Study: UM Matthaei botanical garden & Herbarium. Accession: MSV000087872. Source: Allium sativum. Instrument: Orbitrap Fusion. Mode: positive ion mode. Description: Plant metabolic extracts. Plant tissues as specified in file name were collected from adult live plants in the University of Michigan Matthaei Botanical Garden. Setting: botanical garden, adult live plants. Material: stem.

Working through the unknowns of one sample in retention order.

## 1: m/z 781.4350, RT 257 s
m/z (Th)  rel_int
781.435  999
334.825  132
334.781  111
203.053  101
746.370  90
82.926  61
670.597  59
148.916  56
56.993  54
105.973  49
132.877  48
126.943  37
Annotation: The ion is C39H66NaO14+. This ion alone may not settle the call.

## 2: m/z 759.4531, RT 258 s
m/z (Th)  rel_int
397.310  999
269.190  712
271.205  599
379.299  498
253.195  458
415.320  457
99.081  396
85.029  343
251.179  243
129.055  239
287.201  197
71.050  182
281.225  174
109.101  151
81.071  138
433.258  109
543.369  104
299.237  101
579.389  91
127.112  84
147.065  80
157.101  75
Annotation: [M+H]+ of C39H66O14; a weak lead is CC(CO)CCC(O)C(C)C1C(O)CC2C3CC=C4CC(OC5OC(CO)C(O)C(O)C5O)CC(OC5OC(C)C(O)C(O)C5O)C4(C)C3CCC21C or something close to it. Class: Steroids and steroid derivatives. (p = 0.50)

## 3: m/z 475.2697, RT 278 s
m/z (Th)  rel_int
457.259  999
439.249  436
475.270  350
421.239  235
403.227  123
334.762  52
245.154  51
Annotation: Neutral losses: H2O to 457.259, 2 H2O to 439.249, 3 H2O to 421.239. Ion C27H39O7+, likely [M+H]+ of C27H38O7; structure open. (p = 0.70)

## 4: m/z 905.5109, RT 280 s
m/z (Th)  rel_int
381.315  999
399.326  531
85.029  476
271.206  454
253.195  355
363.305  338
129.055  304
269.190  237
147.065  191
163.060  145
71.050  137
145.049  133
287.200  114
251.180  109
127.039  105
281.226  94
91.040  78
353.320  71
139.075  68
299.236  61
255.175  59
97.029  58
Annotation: [M+H]+ of C45H76O18; a weak lead is CC(C)CCC(O)C(C)C1C(OC2OC(CO)C(O)C(O)C2O)CC2C3CC=C4CC(O)CC(OC5OC(CO)C(O)C(O)C5OC5OC(C)C(O)C(O)C5O)C4(C)C3CCC21C or something close to it. Class: Steroids and steroid derivatives. (p = 0.52)

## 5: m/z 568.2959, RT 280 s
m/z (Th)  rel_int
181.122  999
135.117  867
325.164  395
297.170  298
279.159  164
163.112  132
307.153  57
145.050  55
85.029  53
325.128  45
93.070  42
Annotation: Best ion formula, uncertain: C25H46NO13+. (p = 0.58)

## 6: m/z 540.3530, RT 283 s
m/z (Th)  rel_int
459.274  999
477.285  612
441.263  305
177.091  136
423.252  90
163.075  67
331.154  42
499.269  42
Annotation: Ion C29H50NO8+, likely [M+NH4]+ of C29H46O8; structure open. (p = 0.78)

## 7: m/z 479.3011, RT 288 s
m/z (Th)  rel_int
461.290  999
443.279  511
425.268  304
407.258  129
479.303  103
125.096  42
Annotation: Neutral losses: H2O to 461.290, 2 H2O to 443.279, 3 H2O to 425.268. Ion C27H43O7+, likely [M+H]+ of C27H42O7; structure open. (p = 0.72)

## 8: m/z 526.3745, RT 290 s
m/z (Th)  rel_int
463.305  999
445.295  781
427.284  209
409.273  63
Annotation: Ion C29H52NO7+, likely [M+NH4]+ of C29H48O7; structure open. Class: Steroids and steroid derivatives. (p = 0.72)

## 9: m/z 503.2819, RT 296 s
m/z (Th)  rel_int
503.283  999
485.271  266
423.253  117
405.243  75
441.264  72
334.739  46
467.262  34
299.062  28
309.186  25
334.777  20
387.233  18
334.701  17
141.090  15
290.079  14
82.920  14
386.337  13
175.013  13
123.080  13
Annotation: Neutral losses: H2O to 485.271, 2 H2O to 467.262. Ranked ion formulas (unconfirmed): C30H36FN4O2+, score 0.10. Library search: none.

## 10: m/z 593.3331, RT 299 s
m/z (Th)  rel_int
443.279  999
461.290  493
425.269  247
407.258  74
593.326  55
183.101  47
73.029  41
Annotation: Neutral losses: C5H8O4 to 461.290. Ion C32H49O10+, likely [M+H]+ of C32H48O10; structure open. Class: Steroids and steroid derivatives. (p = 0.71)

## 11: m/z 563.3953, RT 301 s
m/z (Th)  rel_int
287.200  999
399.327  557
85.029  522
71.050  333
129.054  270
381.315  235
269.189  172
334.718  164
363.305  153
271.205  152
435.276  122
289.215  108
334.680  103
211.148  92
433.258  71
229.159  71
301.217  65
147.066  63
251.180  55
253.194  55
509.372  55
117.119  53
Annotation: Best ion formula, uncertain: C33H55O7+. Class: Steroids and steroid derivatives. (p = 0.75).
Candidates for C33H56O8 [M+H-H2O]+, with the chance of each: CC(C)CCC(O)C(C)C1C(OC2OC(C)C(O)C(O)C2O)CC2C3CC=C4CC(O)CCC4(C)C3C(O)CC21C: 30%; not listed: 70%

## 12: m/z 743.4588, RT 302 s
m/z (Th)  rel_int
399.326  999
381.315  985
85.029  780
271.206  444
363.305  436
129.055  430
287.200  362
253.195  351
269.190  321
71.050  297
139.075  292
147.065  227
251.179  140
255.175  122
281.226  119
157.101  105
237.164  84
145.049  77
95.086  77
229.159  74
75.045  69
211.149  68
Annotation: [M+H]+ of C39H66O13; a weak lead is Alliosterol 1-rhamnoside 16-galactoside, CC(C)CCC(O)C(C)C1C(OC2OC(CO)C(O)C(O)C2O)CC2C3CC=C4CC(O)CC(OC5OC(C)C(O)C(O)C5O)C4(C)C3CCC21C or something close to it. Class: Steroids and steroid derivatives. (p = 0.50)

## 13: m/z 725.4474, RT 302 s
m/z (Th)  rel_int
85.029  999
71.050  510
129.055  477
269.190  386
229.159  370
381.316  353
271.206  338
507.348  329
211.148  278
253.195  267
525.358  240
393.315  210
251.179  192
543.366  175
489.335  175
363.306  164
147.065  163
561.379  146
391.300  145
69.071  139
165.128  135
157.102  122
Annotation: Best ion formula, uncertain: C39H65O12+. Class: Steroids and steroid derivatives. (p = 0.75).
Candidates for C39H64O12 [M+H]+, with the chance of each: CC1CCC2(OC1)OC1CC3C4CC(OC5OC(C)C(O)C(OC6OC(C)C(O)C(O)C6O)C5O)C5CC(O)CCC5(C)C4CCC3(C)C1C2C: 9%; Torvonin A, CC1CCC2(OC1)OC1CC3C4CC(O)C5CC(OC6OC(C)C(O)C(O)C6OC6OC(C)C(O)C(O)C6O)CCC5(C)C4CCC3(C)C1C2C: 9%; Asparanin B6, CC1CCC2(OC1)OC1CC3C4CCC5CC(OC6OC(CO)C(O)C(O)C6OC6OC(C)C(O)C(O)C6O)CCC5(C)C4CCC3(C)C1C2C: 5%; CC1CCC2(OC1)OC1CC3C4CCC5CC(OC6OC(CO)C(OC7OC(C)C(O)C(O)C7O)C(O)C6O)CCC5(C)C4CCC3(C)C1C2C: 4%; CC1CCC(C(C)C2C(O)CC3C4CC=C5CC(OC6OC(CO)C(O)C(O)C6OC6OC(C)C(O)C(O)C6O)CCC5(C)C4CCC32C)OC1: 4%; not listed: 69%

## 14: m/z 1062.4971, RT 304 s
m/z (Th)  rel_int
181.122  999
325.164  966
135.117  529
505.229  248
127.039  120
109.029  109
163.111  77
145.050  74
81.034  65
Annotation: Ion C46H80NO26+, likely [2M+NH4]+ of C23H38O13; structure open. This ion alone may not settle the call. (p = 0.72)

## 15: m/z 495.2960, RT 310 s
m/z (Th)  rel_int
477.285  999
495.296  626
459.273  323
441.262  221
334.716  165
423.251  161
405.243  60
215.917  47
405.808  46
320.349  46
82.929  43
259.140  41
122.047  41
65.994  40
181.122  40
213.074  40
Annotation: Neutral losses: H2O to 477.285. Best ion formula, uncertain: C27H43O8+. (p = 0.73)

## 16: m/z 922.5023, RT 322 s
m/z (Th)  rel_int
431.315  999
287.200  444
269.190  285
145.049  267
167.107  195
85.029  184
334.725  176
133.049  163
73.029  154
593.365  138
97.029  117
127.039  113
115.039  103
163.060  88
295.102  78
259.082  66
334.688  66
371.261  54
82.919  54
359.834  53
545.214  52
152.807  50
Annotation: Best ion formula, uncertain: C44H76NO19+. Class: Steroids and steroid derivatives. (p = 0.67).
Candidates for C44H72O19 [M+NH4]+, with the chance of each: CC(CCC1(O)OC2CC3C4CC=C5CC(OC6OC(COC7OCC(O)C(O)C7O)C(O)C(O)C6O)C(O)CC5(C)C4CCC3(C)C2C1C)COC1OC(CO)C(O)C(O)C1O: 5%; CC1CCC2(OC1)OC1C(O)C3C4CCC5CC(OC6OC(CO)C(OC7OC(CO)C(O)C(O)C7OC7OCC(O)C(O)C7O)C(O)C6O)C(O)CC5(C)C4CCC3(C)C1C2C: 4%; CC(CCC1(O)OC2CC3C4CC(=O)C5CC(OC6OC(COC7OCC(O)C(O)C7O)C(O)C(O)C6O)CCC5(C)C4CCC3(C)C2C1C)COC1OC(CO)C(O)C(O)C1O: 3%; not listed: 88%

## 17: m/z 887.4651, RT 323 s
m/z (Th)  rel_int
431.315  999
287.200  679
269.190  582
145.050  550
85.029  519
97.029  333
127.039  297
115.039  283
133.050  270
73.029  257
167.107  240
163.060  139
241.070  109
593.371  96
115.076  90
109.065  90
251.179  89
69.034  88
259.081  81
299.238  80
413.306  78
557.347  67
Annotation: Ion C44H71O18+, likely [M+H]+ of C44H70O18; structure open. Class: Steroids and steroid derivatives. (p = 0.89)

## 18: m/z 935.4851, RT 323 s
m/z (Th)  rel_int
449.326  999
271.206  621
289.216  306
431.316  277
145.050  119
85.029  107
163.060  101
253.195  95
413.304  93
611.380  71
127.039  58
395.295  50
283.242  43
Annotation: Ion C45H75O20+, likely [M+H]+ of C45H74O20; structure open. Class: Steroids and steroid derivatives. (p = 0.75)

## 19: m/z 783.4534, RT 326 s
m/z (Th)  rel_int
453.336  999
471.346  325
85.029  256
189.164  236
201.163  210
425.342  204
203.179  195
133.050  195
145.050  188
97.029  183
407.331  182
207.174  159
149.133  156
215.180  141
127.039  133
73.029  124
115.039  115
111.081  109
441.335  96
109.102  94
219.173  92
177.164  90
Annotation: Likely 3-Ara-28-Glc-Bayogenin, CC1(C)CCC2(C(=O)OC3OC(CO)C(O)C(O)C3O)CCC3(C)C(=CCC4C5(C)CC(O)C(OC6OCC(O)C(O)C6O)C(C)(CO)C5CCC43C)C2C1 or a close isomer (C41H66O14, [M+H]+). Class: Prenol lipids. (p = 0.79)

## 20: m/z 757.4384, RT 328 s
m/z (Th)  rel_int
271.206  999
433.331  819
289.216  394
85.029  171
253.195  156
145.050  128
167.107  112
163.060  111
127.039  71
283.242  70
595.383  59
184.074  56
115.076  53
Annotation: Neutral losses: C12H20O10 to 433.331. Ion C39H65O14+, likely [M+H]+ of C39H64O14; structure open. Class: Steroids and steroid derivatives. (p = 0.87)

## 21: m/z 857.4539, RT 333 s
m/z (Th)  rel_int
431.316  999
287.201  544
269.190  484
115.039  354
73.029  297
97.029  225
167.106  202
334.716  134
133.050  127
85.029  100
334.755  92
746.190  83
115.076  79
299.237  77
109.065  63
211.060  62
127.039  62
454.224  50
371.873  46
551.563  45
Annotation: [M+H]+ of C43H68O17; a weak lead is Filiasparoside a, CC1CCC2(OC1)OC1CC3C4CCC5CC(OC6OC(COC7OCC(O)C(O)C7O)C(OC7OCC(O)C(O)C7O)C(O)C6O)CCC5(C)C4CC(=O)C3(C)C1C2C or something close to it. Class: Steroids and steroid derivatives. (p = 0.50).
Candidates for C43H68O17 [M+H]+, with the chance of each: CC1CCC2(OC1)OC1CC3C4CC(=O)C5CC(OC6OC(COC7OCC(O)C(O)C7O)C(OC7OCC(O)C(O)C7O)C(O)C6O)CCC5(C)C4CCC3(C)C1C2C: 13%; Filiasparoside a, CC1CCC2(OC1)OC1CC3C4CCC5CC(OC6OC(COC7OCC(O)C(O)C7O)C(OC7OCC(O)C(O)C7O)C(O)C6O)CCC5(C)C4CC(=O)C3(C)C1C2C: 8%; not listed: 79%

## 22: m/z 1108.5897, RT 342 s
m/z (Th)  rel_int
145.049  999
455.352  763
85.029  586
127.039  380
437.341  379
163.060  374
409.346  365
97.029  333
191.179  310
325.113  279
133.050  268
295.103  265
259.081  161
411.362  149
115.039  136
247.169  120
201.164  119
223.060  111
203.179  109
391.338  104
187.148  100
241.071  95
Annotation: [M+NH4]+ of C53H86O23; a weak lead is CC1(C)CCC2(C(=O)OC3OC(COC4OC(CO)C(O)C(O)C4O)C(O)C(O)C3O)CCC3(C)C(=CCC4C5(C)CCC(OC6OC(CO)C(O)C(OC7OCC(O)C(O)C7O)C6O)C(C)(CO)C5CCC43C)C2C1 or something close to it. Class: Prenol lipids. (p = 0.51)
